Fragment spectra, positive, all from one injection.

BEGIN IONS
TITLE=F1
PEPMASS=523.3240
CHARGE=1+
81.070 1
83.011 1
83.086 1
95.086 2 C7H11+
97.101 1
109.102 1
111.117 1
121.101 1
135.117 1
159.066 3 C7H11O4+
181.047 2 C7H10NaO4+
265.253 1
305.246 1
365.267 10 C20H38NaO4+ (C7H10O4 lost)
381.300 7 C23H41O4+ (C4H7NaO4 lost)
403.283 8
463.303 40 C25H44NaO6+ (C2H4O2 lost)
523.324 100 C27H48NaO8+ (precursor)
END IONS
C27H48NaO8+; most likely C27H48O8 as [M+Na]+. No structure assigned. Elutes at 8.9 min.
Ranked candidates for C27H48O8 [M+Na]+: 2,3-diacetyloxypropyl 12-acetyloxyoctadecanoate, CCCCCCC(CCCCCCCCCCC(=O)OCC(COC(C)=O)OC(C)=O)OC(C)=O: 30%; 1,3-diacetyloxypropan-2-yl 12-acetyloxyoctadecanoate, CCCCCCC(CCCCCCCCCCC(=O)OC(COC(C)=O)COC(C)=O)OC(C)=O: 13%; CCCCCCCC(CCCCCCCCCC(=O)OCC(COC(C)=O)OC(C)=O)OC(C)=O: 10%; 2,3-diacetyloxypropyl 10-acetyloxyoctadecanoate, CCCCCCCCC(CCCCCCCCC(=O)OCC(COC(C)=O)OC(C)=O)OC(C)=O: 5%; 2,3-diacetyloxypropyl 3-acetyloxyoctadecanoate, CCCCCCCCCCCCCCCC(CC(=O)OCC(COC(C)=O)OC(C)=O)OC(C)=O: 4%; something else: 38%

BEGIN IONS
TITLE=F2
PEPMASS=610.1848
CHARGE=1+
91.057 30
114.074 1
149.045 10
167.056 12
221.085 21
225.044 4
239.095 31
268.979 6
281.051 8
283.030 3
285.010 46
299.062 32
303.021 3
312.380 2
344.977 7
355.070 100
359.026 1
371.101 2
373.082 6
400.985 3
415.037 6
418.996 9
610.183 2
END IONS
Likely siloxane background ion. Elutes at 9.4 min.

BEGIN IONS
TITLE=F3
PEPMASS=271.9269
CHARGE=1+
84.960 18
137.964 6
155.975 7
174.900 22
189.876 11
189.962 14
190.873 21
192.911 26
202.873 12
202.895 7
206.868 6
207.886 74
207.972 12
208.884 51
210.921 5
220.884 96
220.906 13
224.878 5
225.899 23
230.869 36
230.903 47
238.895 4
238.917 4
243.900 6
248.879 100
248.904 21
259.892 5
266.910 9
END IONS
Likely inorganic or metal-containing ion. Elutes at 9.8 min.

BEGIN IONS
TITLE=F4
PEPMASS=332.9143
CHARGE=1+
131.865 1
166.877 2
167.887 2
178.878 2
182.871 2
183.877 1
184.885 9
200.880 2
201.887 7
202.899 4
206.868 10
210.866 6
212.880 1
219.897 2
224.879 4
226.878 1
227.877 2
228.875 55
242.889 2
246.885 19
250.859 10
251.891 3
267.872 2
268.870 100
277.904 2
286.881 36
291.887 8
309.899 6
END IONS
Likely inorganic or metal-containing ion. Elutes at 9.8 min.

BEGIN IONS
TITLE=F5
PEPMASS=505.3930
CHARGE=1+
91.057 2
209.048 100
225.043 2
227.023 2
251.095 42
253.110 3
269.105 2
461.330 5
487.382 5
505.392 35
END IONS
Formula candidates: C28H57O5S+ 0.47. Elutes at 9.8 min.

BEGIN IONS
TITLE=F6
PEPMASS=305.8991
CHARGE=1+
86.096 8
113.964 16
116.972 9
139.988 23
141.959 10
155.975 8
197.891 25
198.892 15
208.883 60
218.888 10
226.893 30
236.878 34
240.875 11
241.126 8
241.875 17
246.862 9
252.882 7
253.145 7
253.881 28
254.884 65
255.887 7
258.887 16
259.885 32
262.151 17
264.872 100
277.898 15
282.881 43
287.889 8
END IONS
Likely inorganic or metal-containing ion. Elutes at 9.8 min.

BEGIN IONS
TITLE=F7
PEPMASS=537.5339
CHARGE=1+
78.093 2
137.988 2
223.063 3
253.264 5 C16H33N2+
254.248 21 C16H32NO+
271.275 5 C16H35N2O+
281.050 2
281.296 35 C18H37N2+
282.279 100 C18H36NO+
299.061 4
299.306 29 C18H39N2O+
309.327 8 C20H41N2+
310.311 20 C20H40NO+
312.354 3
312.383 4
327.338 6 C20H43N2O+
457.467 2
519.395 3
537.532 7 C34H69N2O2+ (precursor)
END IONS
C34H69N2O2+; most likely C34H68N2O2 as [M+H]+. No structure assigned. Elutes at 9.7 min.
Ranked candidates for C34H68N2O2 [M+H]+: N-[2-(hexadecanoylamino)ethyl]hexadecanamide, CCCCCCCCCCCCCCCC(=O)NCCNC(=O)CCCCCCCCCCCCCCC: 30%; CCCCCCCCCCCCCCCCCC(=O)NCCNC(=O)CCCCCCCCCCCCC (in silico): 4%; something else: 66%

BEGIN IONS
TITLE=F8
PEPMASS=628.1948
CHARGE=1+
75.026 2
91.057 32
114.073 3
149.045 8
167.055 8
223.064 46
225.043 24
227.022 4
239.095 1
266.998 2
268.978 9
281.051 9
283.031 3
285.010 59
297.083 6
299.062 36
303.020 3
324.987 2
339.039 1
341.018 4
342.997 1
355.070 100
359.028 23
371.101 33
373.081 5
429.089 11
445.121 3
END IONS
Likely siloxane background ion. Elutes at 9.2 min.

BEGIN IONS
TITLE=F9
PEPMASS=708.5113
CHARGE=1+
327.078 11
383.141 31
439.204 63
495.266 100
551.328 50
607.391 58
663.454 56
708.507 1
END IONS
Formula candidates: C46H66N3O3+ 0.11. Precursor loses C2H7N to 663.454. Elutes at 9.3 min.

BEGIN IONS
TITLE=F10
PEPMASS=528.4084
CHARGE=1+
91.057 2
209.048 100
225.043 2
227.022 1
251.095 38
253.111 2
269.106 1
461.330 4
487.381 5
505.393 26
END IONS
Formula candidates: C30H58NO4S+ 0.59. Top candidate: [M+H]+ of C30H57NO4S. Elutes at 9.7 min.

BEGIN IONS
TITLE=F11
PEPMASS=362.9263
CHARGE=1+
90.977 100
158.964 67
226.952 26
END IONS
Likely inorganic or metal-containing ion. Elutes at 9.6 min.

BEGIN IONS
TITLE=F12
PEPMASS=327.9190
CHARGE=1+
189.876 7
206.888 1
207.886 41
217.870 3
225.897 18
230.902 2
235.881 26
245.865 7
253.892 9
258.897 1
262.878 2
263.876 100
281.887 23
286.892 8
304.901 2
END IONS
Likely inorganic or metal-containing ion. Elutes at 9.8 min.

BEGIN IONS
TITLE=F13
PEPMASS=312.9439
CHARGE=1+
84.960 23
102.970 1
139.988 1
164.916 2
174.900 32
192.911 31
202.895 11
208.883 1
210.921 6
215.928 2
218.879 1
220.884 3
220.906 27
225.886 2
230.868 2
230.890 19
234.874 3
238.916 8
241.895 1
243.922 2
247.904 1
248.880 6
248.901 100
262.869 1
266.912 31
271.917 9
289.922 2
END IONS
Likely inorganic or metal-containing ion. Elutes at 9.8 min.

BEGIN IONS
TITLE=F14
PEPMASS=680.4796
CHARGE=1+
78.086 1
78.095 1
78.098 1
312.361 1
312.391 2
327.079 13 C18H16O4P+
383.141 31 C22H24O4P+
383.189 2
439.204 54 C26H32O4P+
495.266 100 C30H40O4P+ (C12H27N lost)
551.328 51 C34H48O4P+ (C8H19N lost)
551.417 1
607.391 52 C38H56O4P+ (C4H11N lost)
663.454 39 C42H64O4P+ (NH3 lost)
END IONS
[M+NH4]+ of C42H63O4P, probably Tris(2,4-di-tert-butylphenyl)phosphate, CC(C)(C)c1ccc(OP(=O)(Oc2ccc(C(C)(C)C)cc2C(C)(C)C)Oc2ccc(C(C)(C)C)cc2C(C)(C)C)c(C(C)(C)C)c1. Elutes at 9.3 min.
Ranked candidates for C42H63O4P [M+NH4]+: Tris(2,4-di-tert-butylphenyl)phosphate, CC(C)(C)c1ccc(OP(=O)(Oc2ccc(C(C)(C)C)cc2C(C)(C)C)Oc2ccc(C(C)(C)C)cc2C(C)(C)C)c(C(C)(C)C)c1: 84%; something else: 16%

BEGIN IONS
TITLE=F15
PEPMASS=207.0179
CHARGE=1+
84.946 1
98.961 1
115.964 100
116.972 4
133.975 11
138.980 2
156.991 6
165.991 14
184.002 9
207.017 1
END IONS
Likely inorganic or metal-containing ion. Elutes at 9.8 min.

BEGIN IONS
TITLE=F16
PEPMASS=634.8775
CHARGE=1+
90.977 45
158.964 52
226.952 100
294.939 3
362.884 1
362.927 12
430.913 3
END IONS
Likely inorganic or metal-containing ion. Elutes at 9.7 min.

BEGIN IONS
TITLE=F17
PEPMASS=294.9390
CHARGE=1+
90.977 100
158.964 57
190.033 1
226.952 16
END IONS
Likely inorganic or metal-containing ion. Elutes at 9.6 min.

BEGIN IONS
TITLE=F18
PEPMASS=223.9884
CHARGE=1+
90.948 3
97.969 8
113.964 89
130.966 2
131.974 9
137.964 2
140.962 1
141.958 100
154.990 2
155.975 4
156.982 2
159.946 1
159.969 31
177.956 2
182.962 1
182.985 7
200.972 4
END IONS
Likely inorganic or metal-containing ion. Elutes at 9.8 min.

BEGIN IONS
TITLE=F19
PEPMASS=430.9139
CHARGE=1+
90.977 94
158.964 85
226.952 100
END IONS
Reads as salt cluster ion (C6H6O12Na7+). Elutes at 9.6 min.

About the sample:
Sample origin: Escherichia coli
Mass spectrometer: Q Exactive
Run details: material: culture extract; treatment: domoic acid; strain: Nissle; method: chelomics
Project: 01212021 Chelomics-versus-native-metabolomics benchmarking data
